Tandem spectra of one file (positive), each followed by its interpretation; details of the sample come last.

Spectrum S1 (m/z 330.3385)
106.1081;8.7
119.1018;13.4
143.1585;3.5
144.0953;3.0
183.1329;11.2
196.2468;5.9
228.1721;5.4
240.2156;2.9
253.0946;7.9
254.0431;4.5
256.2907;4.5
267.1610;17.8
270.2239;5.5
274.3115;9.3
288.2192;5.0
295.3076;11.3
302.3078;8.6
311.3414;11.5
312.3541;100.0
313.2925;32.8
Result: Best ion formula, uncertain: C20H44NO2+. Some main peaks are unassigned, so the spectrum may be mixed. Observed at 1417 s.

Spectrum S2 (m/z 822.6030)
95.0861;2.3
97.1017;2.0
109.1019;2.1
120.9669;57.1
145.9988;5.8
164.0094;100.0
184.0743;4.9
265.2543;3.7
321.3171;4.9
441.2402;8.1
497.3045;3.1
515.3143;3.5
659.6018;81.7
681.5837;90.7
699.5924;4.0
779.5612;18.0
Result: C45H86NNaO8P+; most likely C45H86NO8P as [M+Na]+. No structure assigned. Likely class: Glycerophospholipids. Estimated probability 0.89. Observed at 1417 s.
Assigned peaks: m/z 779.5612 C43H81NaO8P+ | m/z 699.5924 C43H80NaO5+ | m/z 659.6018 C43H79O4+ | m/z 441.2402 C21H39NaO6P+ | m/z 321.3171 C22H41O+ | m/z 164.0094 C2H8NNaO4P+ | m/z 145.9988 C2H6NNaO3P+

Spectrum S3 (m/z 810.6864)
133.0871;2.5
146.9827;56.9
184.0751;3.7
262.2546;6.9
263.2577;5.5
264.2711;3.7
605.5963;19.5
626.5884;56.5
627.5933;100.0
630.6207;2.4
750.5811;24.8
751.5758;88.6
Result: Best ion formula, uncertain: C48H92NO8+. Observed at 1418 s.

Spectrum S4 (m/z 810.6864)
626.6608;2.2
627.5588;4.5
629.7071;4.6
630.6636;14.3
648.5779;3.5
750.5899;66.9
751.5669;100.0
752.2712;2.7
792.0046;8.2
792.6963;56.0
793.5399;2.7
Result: Best ion formula, uncertain: C48H92NO8+. A better scan would help confirm this. Some main peaks are unassigned, so the spectrum may be mixed. Observed at 1418 s.

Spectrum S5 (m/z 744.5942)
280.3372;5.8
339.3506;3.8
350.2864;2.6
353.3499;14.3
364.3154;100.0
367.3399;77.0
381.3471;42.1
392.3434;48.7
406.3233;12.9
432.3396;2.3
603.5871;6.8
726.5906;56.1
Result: Best ion formula, uncertain: C42H83NO7P+. A better scan would help confirm this. Observed at 1419 s.

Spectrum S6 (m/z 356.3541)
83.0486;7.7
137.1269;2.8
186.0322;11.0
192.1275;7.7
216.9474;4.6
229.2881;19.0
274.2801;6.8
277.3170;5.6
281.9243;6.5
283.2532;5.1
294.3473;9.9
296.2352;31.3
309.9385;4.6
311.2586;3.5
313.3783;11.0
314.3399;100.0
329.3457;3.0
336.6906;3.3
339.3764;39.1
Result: The ion is C22H46NO2+. Observed at 1421 s.

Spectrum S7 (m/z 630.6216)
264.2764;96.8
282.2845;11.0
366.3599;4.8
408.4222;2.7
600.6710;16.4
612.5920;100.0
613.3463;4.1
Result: The ion is C42H80NO2+. A better scan would help confirm this. Some main peaks are unassigned, so the spectrum may be mixed. Observed at 1421 s.

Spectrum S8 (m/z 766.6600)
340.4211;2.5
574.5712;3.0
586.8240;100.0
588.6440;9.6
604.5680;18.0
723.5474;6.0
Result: The ion is C46H88NO7+. A better scan would help confirm this. Some main peaks are unassigned, so the spectrum may be mixed. Observed at 1424 s.

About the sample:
Source: Homo sapiens
MS platform: LTQ Orbitrap Velos
Treatment: viral protein NSP9 plasmid
Material: cells
Strain: HEK293T
Time: 48 h
Project: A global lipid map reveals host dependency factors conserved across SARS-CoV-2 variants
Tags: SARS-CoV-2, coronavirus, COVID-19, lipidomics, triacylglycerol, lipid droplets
